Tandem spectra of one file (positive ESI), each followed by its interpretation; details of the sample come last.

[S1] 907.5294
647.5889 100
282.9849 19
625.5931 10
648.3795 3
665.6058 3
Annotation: Composition C47H81NaO13P+; not identified further. A better scan would help confirm this. It comes off at 2895 s.

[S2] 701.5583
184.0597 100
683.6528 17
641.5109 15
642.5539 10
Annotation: Tentative composition C39H78N2O6P+. A better scan would help confirm this. It comes off at 2896 s.

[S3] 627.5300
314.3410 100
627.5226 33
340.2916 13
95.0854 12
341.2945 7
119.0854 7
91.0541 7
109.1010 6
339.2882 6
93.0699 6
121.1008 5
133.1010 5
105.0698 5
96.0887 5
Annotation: Tentative formulas, best first: C36H71N2O6+ (90% of fragment height). Fragments with one fitting formula: 121.1008 C9H13+, 119.0854 C9H11+, 109.1010 C8H13+, 95.0854 C7H11+, 93.0699 C7H9+, 91.0541 C7H7+. It comes off at 2901 s.

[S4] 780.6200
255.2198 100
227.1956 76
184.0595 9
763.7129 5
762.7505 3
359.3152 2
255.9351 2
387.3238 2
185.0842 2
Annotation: Composition C42H86NO11+; not identified further. A better scan would help confirm this. It comes off at 2910 s.
Annotated peaks: 184.0595: C8H10NO4+

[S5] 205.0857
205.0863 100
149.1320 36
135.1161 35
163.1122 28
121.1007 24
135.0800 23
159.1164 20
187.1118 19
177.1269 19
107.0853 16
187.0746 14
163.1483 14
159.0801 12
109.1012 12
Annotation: Composition C12H13O3+; not identified further. A better scan would help confirm this. It comes off at 2910 s.

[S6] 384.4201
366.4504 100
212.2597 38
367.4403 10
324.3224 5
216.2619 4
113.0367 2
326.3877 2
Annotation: Tentative composition C25H54NO+. A better scan would help confirm this. Much of the strong signal is not assigned to this ion. It comes off at 2912 s.

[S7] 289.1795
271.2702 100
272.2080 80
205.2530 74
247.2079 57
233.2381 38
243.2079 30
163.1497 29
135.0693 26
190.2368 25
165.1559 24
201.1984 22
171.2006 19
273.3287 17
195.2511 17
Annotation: Tentative composition C18H25O3+. A better scan would help confirm this. It comes off at 2930 s.

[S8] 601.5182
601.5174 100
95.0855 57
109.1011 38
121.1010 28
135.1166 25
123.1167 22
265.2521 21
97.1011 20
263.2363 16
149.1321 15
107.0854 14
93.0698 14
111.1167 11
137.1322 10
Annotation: Ion C39H69O4+, likely [M+H-H2O]+ of C39H70O5; structure open. It comes off at 2931 s.
Annotated peaks: 93.0698: C7H9+; 95.0855: C7H11+; 97.1011: C7H13+; 107.0854: C8H11+; 109.1011: C8H13+; 111.1167: C8H15+; 121.1010: C9H13+; 123.1167: C9H15+; 135.1166: C10H15+; 137.1322: C10H17+; 149.1321: C11H17+; 263.2363: C18H31O+; 265.2521: C18H33O+; 601.5174: precursor

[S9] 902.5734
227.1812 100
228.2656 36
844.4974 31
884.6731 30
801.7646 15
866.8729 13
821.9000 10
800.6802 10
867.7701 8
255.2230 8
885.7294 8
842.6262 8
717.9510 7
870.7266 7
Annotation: Tentative composition C47H85NO13P+. It comes off at 2945 s.

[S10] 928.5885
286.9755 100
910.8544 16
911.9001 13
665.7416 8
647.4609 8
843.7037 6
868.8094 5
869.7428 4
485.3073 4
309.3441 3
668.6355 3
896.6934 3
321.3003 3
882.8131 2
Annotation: Tentative composition C49H87NO13P+. It comes off at 2946 s.

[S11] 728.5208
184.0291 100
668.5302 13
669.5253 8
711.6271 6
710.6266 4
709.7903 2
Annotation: Likely the lipid PC 30:0 (C38H76NO8P, [M+Na]+). Another ion of the same compound would help confirm this. It comes off at 2948 s.

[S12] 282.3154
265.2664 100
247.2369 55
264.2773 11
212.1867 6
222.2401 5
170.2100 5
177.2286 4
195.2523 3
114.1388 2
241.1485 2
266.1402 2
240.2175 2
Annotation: Tentative composition C19H40N+. A better scan would help confirm this. It comes off at 2954 s.

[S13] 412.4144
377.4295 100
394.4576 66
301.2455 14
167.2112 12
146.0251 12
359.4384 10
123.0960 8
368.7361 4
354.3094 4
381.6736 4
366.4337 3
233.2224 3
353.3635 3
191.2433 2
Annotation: Tentative composition C26H54NO2+. Much of the strong signal is not assigned to this ion. It comes off at 2956 s.

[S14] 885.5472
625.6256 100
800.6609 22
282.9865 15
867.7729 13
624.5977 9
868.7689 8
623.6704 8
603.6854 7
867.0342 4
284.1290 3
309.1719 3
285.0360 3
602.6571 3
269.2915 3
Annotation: Tentatively the lipid PI 38:5 (C47H81O13P, [M+H]+). Another ion of the same compound would help confirm this. It comes off at 2966 s.

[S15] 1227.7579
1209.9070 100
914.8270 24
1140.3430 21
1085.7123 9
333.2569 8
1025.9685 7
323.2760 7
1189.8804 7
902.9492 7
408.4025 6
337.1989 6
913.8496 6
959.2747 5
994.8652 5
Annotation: Tentative composition C60H111N2O23+. Another ion of the same compound would help confirm this. Much of the strong signal is not assigned to this ion. It comes off at 2972 s.

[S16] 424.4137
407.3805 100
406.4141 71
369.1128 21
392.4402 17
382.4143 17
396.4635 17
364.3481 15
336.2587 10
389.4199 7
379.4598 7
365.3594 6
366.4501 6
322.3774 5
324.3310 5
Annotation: Composition C27H54NO2+; not identified further. A better scan would help confirm this. Much of the strong signal is not assigned to this ion. It comes off at 2973 s.

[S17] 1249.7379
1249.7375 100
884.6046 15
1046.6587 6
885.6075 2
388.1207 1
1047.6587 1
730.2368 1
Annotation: [M+Na]+ of C60H110N2O23; a weak lead is CCCCCCCCCCCCCC=CC(O)C(COC1OC(CO)C(OC2OC(CO)C(OC3OC(CO)C(O)C(O)C3NC(C)=O)C(OC3OC(CO)C(O)C(O)C3O)C2O)C(O)C1O)NC(=O)CCCCCCCCCCCCCCC or something close to it. It comes off at 2977 s.
Annotated peaks: 1046.6587: C52H97NNaO18+; 1249.7375: precursor

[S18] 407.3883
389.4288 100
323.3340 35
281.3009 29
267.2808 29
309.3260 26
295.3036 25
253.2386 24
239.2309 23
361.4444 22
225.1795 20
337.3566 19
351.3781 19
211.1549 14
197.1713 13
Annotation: Composition C27H51O2+; not identified further. A better scan would help confirm this. Much of the strong signal is not assigned to this ion. It comes off at 2982 s.

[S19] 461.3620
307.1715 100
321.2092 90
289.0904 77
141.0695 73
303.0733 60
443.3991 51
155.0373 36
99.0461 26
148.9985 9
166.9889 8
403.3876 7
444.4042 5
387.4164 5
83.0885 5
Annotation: Composition C29H49O4+; not identified further. A better scan would help confirm this. Much of the strong signal is not assigned to this ion. It comes off at 2988 s.

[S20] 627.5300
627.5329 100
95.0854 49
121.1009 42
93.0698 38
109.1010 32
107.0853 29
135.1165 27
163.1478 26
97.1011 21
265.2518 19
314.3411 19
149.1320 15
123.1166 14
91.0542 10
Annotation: Tentative composition C41H71O4+. It comes off at 2996 s.
Annotated peaks: 91.0542: C7H7+; 93.0698: C7H9+; 95.0854: C7H11+; 97.1011: C7H13+; 107.0853: C8H11+; 109.1010: C8H13+; 121.1009: C9H13+; 123.1166: C9H15+; 135.1165: C10H15+; 149.1320: C11H17+; 163.1478: C12H19+; 265.2518: C18H33O+; 627.5329: precursor

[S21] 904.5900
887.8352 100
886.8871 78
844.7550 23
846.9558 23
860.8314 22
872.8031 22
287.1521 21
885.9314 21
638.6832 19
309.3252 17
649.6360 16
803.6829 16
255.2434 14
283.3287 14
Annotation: Tentative composition C47H87NO13P+. Much of the strong signal is not assigned to this ion. It comes off at 2998 s.

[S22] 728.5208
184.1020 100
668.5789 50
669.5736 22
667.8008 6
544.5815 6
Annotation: Tentative composition C40H75NO8P+. A better scan would help confirm this. It comes off at 3011 s.
Annotated peaks: 544.5815: C38H74N+

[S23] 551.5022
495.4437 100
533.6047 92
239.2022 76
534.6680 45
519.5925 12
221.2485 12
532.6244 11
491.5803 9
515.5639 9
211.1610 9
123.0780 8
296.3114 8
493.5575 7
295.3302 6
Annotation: Tentative composition C35H67O4+. It comes off at 3016 s.

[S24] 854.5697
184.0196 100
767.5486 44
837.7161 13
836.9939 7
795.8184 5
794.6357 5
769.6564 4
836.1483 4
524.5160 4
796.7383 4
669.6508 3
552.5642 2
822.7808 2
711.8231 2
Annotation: Tentative composition C50H81NO8P+. It comes off at 3026 s.

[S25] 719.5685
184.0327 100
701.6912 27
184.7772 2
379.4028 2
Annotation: Tentative composition C39H80N2O7P+. A better scan would help confirm this. It comes off at 3033 s.

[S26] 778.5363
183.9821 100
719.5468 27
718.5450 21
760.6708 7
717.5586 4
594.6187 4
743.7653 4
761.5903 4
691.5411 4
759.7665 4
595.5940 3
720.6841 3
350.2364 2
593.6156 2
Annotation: Tentative composition C44H77NO8P+. A better scan would help confirm this. Much of the strong signal is not assigned to this ion. It comes off at 3035 s.

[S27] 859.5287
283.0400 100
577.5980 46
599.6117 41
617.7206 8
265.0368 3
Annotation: Tentative composition C43H81NaO13P+. A better scan would help confirm this. It comes off at 3041 s.

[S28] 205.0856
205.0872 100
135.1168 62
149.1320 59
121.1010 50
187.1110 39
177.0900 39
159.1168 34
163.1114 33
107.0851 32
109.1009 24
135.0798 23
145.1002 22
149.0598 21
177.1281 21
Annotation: Composition C12H13O3+; not identified further. A better scan would help confirm this. It comes off at 3041 s.

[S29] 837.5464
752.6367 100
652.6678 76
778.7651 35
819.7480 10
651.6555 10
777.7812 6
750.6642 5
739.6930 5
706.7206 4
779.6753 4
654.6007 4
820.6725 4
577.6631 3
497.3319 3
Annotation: Tentative composition C43H82O13P+. Another ion of the same compound would help confirm this. Much of the strong signal is not assigned to this ion. It comes off at 3044 s.

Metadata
Organism: Homo sapiens
Instrument: LTQ Orbitrap Velos
Sample metadata: time: 12 h; material: primary lung fibroblasts; method: lipidomics LC-MS/MS, HSST3 column, positive mode; treatment: icMERS-CoV infection
Study: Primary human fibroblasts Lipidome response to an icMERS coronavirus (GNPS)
